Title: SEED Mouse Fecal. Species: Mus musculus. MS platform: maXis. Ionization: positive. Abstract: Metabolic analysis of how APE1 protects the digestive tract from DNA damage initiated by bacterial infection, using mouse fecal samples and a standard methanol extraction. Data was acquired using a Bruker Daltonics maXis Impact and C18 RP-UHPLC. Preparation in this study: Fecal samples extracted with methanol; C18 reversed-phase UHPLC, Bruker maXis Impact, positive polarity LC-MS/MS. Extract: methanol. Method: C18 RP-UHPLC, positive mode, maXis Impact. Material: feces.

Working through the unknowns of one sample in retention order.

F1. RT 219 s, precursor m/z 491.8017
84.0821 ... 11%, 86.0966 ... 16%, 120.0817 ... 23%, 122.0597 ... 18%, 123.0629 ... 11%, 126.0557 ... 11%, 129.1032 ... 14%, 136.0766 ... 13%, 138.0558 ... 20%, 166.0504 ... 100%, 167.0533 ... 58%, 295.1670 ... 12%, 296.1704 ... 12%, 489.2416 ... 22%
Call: By mass alone: 138.0558 C7H8NO2+, 136.0766 C8H10NO+, 129.1032 C6H13N2O+, 126.0557 C6H8NO2+, 120.0817 C8H10N+, 86.0966 C5H12N+. Commonly read as 120.0817 (phenylalanine immonium), 86.0966 (leucine or isoleucine immonium), though other structures fit.

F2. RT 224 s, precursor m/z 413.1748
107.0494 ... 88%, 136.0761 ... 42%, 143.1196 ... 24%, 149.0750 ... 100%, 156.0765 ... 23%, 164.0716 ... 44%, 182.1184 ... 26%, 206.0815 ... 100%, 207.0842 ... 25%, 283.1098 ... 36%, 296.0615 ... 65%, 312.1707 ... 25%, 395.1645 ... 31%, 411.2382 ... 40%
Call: C19H29N2O6S+; most likely C19H28N2O6S as [M+H]+. No structure assigned. A better scan would help confirm this. Estimated probability 0.89.
Candidates for C19H28N2O6S [M+H]+, with the chance of each: CC(C)(CO)C(O)C(=O)NCCC(=O)NCCSC(=O)Cc1ccc(O)cc1 (in silico) 0.14 | something else 0.86
Peaks: 107.0494 C7H7O+ | 136.0761 C8H10NO+ | 149.0750 C5H13N2OS+ | 164.0716 C9H10NO2+ | 182.1184 C10H16NO2+ | 206.0815 C11H12NO3+ | 395.1645 C19H27N2O5S+

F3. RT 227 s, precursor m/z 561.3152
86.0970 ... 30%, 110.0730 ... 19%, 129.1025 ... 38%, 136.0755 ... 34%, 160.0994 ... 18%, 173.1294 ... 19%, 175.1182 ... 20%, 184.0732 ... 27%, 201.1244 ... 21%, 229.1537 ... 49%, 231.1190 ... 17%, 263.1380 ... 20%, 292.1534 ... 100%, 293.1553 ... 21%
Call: C28H46N2NaO8+; most likely C14H23NO4 as [2M+Na]+. No structure assigned. Class: Carboxylic acids and derivatives. Another ion of the same compound would help confirm this. Estimated probability 0.89.
Peaks: 86.0970 C5H12N+ | 129.1025 C6H13N2O+ | 136.0755 C8H10NO+ | 160.0994 C10H12N2+• | 184.0732 C10H11NNaO+ | 231.1190 C9H20NaO5+

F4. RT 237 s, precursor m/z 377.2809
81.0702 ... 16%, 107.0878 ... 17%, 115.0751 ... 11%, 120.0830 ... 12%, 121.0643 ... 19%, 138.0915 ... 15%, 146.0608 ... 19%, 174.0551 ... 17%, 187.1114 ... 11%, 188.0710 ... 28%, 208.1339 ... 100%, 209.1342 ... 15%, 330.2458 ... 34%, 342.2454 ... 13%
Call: Mass differences fit H2O + NH3 to 342.2454. By mass alone: 81.0702 C6H9+.

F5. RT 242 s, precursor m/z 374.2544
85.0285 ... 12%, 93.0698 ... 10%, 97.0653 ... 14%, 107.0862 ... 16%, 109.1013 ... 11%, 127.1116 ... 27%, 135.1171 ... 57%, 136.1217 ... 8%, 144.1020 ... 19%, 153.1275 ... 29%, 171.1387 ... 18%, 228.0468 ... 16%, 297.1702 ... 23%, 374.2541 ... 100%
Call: C19H36NO6+; most likely C19H35NO6 as [M+H]+. No structure assigned. Estimated probability 0.78.
Candidates for C19H35NO6 [M+H]+, with the chance of each: CCCCCC(O)C1CCC(CC(=O)OC(CC(=O)[O-])C[N+](C)(C)C)O1 (in silico) 0.12 | something else 0.88
Peaks: 85.0285 C4H5O2+ | 93.0698 C7H9+ | 97.0653 C6H9O+ | 107.0862 C8H11+ | 109.1013 C8H13+ | 127.1116 C8H15O+ | 135.1171 C10H15+ | 144.1020 C7H14NO2+ | 153.1275 C10H17O+ | 171.1387 C10H19O2+ | 297.1702 C16H25O5+ | 374.2541 C19H36NO6+ precursor

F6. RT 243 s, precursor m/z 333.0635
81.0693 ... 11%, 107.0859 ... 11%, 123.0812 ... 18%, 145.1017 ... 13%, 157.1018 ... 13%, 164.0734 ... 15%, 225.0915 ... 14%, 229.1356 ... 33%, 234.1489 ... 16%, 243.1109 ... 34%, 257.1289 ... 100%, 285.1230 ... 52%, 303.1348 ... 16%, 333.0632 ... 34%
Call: Ion formula C12H14N4NaO4S+; adduct and structure open. Another ion of the same compound would help confirm this. Some main peaks are unassigned, so the spectrum may be mixed.

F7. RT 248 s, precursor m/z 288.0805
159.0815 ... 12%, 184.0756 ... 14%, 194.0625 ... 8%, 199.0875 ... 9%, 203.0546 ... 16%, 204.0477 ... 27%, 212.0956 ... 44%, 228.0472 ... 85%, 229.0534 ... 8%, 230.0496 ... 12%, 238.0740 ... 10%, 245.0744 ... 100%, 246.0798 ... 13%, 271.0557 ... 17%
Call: Best ion formula, uncertain: C14H14N3O2S+. Estimated probability 0.53.
Peaks: 159.0815 C11H11O+ | 184.0756 C12H10NO+ | 194.0625 C10H12NOS+ | 199.0875 C12H11N2O+ | 204.0477 C11H10NOS+ | 212.0956 C13H12N2O+• | 228.0472 C13H10NOS+ | 245.0744 C13H13N2OS+ | 271.0557 C14H11N2O2S+

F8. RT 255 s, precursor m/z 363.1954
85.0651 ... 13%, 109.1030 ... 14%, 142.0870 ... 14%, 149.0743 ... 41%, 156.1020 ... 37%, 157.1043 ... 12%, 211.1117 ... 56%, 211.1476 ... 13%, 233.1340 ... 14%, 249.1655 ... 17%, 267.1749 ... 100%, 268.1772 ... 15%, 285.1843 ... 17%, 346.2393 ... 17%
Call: Best ion formula, uncertain: C24H27O3+. Estimated probability 0.51.
Peaks: 85.0651 C5H9O+ | 211.1117 C15H15O+ | 211.1476 C16H19+ | 233.1340 C18H17+ | 249.1655 C19H21+ | 267.1749 C19H23O+

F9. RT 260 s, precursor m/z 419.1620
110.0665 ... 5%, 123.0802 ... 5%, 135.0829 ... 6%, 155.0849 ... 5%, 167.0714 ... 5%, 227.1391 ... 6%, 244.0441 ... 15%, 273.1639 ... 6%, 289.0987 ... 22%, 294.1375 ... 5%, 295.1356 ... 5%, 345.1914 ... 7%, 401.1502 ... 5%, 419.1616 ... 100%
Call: Mass differences fit H2O to 401.1502.

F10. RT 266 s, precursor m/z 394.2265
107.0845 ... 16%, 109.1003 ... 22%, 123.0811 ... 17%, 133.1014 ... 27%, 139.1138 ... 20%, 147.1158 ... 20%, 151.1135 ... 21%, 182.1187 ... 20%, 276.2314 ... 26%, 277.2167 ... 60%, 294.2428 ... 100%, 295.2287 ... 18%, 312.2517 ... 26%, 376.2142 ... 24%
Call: Mass differences fit H2O to 376.2142. By mass alone: 133.1014 C10H13+, 123.0811 C8H11O+.

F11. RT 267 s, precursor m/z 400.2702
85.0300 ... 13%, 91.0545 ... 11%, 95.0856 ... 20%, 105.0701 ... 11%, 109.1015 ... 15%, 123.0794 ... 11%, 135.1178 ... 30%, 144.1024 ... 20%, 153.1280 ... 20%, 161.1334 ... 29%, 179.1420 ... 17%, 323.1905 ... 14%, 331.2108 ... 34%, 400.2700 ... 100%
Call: C21H38NO6+; most likely C21H37NO6 as [M+H]+. No structure assigned. A better scan would help confirm this. Estimated probability 0.76.
Peaks: 91.0545 C7H7+ | 95.0856 C7H11+ | 105.0701 C8H9+ | 109.1015 C8H13+ | 123.0794 C8H11O+ | 135.1178 C10H15+ | 144.1024 C7H14NO2+ | 153.1280 C10H17O+ | 161.1334 C12H17+ | 179.1420 C12H19O+ | 331.2108 C17H31O6+ | 400.2700 C21H38NO6+ precursor

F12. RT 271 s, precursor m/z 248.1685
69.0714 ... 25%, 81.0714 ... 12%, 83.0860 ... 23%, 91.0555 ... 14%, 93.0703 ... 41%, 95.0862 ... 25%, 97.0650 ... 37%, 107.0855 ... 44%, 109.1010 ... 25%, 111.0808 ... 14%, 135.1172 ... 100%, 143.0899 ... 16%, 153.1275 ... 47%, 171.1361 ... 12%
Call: Formula candidates: C12H26NO2S+ (73% of fragment height). Top candidate: [M+H]+ of C12H25NO2S. Under C12H26NO2S+: peaks explained: 153.1275 C10H17O+, 143.0899 C8H15S+, 135.1172 C10H15+, 111.0808 C7H11O+, 109.1010 C8H13+, 107.0855 C8H11+, 97.0650 C6H9O+, 95.0862 C7H11+, 93.0703 C7H9+, 83.0860 C6H11+.

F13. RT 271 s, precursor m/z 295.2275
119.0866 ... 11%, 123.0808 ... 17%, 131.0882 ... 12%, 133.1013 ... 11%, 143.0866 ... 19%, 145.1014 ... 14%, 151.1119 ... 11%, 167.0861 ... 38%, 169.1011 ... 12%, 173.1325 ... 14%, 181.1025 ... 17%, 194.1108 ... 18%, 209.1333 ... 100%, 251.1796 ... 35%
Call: By mass alone: 133.1013 C10H13+, 119.0866 C9H11+.

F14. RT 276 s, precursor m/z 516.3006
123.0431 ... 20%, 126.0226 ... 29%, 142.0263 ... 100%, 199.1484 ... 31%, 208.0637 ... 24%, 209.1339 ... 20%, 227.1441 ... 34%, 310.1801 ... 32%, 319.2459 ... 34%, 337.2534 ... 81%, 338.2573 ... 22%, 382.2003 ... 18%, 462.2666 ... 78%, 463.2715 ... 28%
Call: [M+H]+ of C26H45NO7S; probably Taurocholic acid, CC(CCC(=O)NCCS(=O)(=O)O)C1CCC2C3C(O)CC4CC(O)CCC4(C)C3CC(O)C12C or a near isomer. Class: Steroids and steroid derivatives. Estimated probability 0.80.
Candidates for C26H45NO7S [M+H]+, with the chance of each: CC(CCC(=O)NCCS(=O)(=O)O)C1CCC2C3(O)CCC4CC(O)CCC4(C)C3CC(O)C12C 0.07 | taurohyocholic acid, CC(CCC(=O)NCCS(=O)(=O)O)C1CCC2C3C(O)C(O)C4CC(O)CCC4(C)C3CCC12C 0.07 | Taurocholic acid, CC(CCC(=O)NCCS(=O)(=O)O)C1CCC2C3C(O)CC4CC(O)CCC4(C)C3CC(O)C12C 0.04 | CC1CC(O)CC2CC(O)C3C(CC(O)C4(C)C(C(C)CCC(=O)NCCS(=O)(=O)O)CCC34)C12 0.03 | something else 0.79
Peaks: 126.0226 C2H8NO3S+ | 142.0263 C6H6O4+• | 199.1484 C15H19+ | 208.0637 C7H14NO4S+ | 209.1339 C16H17+ | 227.1441 C16H19O+ | 337.2534 C24H33O+ | 462.2666 C26H40NO4S+

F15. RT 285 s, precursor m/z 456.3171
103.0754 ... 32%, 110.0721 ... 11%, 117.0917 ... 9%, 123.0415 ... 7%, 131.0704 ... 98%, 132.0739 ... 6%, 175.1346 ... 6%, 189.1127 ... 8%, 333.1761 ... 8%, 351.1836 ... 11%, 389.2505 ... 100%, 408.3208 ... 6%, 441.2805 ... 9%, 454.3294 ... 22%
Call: C21H46NO9+; most likely C21H42O9 as [M+NH4]+. No structure assigned. Estimated probability 0.75.
Peaks: 103.0754 C5H11O2+ | 117.0917 C6H13O2+ | 131.0704 C6H11O3+ | 189.1127 C9H17O4+
